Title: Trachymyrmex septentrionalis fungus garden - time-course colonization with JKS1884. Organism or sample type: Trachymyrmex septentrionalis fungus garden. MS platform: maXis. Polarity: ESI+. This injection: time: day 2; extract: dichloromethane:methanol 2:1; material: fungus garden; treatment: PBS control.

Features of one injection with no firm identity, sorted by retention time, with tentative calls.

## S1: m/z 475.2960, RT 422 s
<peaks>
147.121	0.01
161.133	0.01
175.017	0.01
177.086	0.01
251.047	1.00 = C12H12O4P+
252.050	0.16
253.053	0.02
269.058	0.02
307.109	0.82 = C16H20O4P+
308.113	0.13
309.113	0.02
325.125	0.01
363.170	0.49
364.176	0.14
419.234	0.01
</peaks>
Ion C28H44O4P+, likely [M+H]+ of C28H43O4P; structure open. Class: Organic phosphoric acids and derivatives. Confidence 0.90.
Ranked candidates for C28H43O4P [M+H]+: bis(2,4-ditert-butylphenyl) hydrogen phosphate, CC(C)(C)c1ccc(OP(=O)(O)Oc2ccc(C(C)(C)C)cc2C(C)(C)C)c(C(C)(C)C)c1, p=30%; bis(2,6-ditert-butylphenyl) hydrogen phosphate, CC(C)(C)c1cccc(C(C)(C)C)c1OP(=O)(O)Oc1c(C(C)(C)C)cccc1C(C)(C)C, p=7%; CC(C)(C)CC(C)(C)c1ccc(OP(=O)(O)Oc2ccc(C(C)(C)CC(C)(C)C)cc2)cc1, p=4%; bis(3,5-ditert-butylphenyl) hydrogen phosphate, CC(C)(C)c1cc(OP(=O)(O)Oc2cc(C(C)(C)C)cc(C(C)(C)C)c2)cc(C(C)(C)C)c1, p=3%; none of these, p=56%

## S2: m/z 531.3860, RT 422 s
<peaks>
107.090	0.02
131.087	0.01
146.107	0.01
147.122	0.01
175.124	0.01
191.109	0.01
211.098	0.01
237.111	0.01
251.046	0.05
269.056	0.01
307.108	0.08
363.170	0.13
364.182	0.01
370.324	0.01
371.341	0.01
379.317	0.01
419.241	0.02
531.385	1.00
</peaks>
The ion is C27H56NaO8+. Another ion of the same compound would help confirm this.

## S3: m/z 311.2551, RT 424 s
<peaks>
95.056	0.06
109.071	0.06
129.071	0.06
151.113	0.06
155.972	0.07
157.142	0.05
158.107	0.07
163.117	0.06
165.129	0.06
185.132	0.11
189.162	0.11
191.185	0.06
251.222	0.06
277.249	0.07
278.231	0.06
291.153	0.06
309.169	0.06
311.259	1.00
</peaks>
Best ion formula, uncertain: C19H35O3+. A better scan would help confirm this.

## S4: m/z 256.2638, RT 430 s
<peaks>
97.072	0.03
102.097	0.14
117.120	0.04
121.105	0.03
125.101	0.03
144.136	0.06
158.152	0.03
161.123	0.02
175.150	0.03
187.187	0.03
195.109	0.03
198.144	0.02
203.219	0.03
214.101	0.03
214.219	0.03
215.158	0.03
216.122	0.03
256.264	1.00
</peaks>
Best ion formula, uncertain: C16H34NO+. A better scan would help confirm this.

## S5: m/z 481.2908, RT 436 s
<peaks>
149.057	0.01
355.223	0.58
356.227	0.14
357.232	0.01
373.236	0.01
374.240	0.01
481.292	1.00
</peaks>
Best ion formula, uncertain: C28H42NaO5+. A better scan would help confirm this.

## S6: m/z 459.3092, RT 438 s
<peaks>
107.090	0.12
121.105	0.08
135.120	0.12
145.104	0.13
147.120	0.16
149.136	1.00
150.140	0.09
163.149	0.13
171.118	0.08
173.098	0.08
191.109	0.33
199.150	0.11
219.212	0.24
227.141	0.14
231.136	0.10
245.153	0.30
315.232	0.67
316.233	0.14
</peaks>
Ion C28H43O5+, likely [M+H]+ of C28H42O5; structure open.

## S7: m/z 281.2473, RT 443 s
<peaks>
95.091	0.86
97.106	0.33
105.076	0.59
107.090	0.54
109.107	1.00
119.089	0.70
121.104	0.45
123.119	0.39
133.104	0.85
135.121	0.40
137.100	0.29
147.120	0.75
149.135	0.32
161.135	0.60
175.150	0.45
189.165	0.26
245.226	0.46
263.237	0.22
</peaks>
The ion is C18H33O2+. A better scan would help confirm this. Some main peaks are unassigned, so the spectrum may be mixed.

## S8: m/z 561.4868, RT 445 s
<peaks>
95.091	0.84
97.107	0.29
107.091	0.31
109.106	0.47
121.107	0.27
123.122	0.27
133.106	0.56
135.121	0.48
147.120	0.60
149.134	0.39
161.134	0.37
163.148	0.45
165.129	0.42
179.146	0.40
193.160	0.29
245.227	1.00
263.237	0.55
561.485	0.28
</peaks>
Low-mass fragments fit 165.129 C11H17O+, 163.148 C12H19+, 161.134 C12H17+, 149.134 C11H17+. Formula: undetermined. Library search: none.
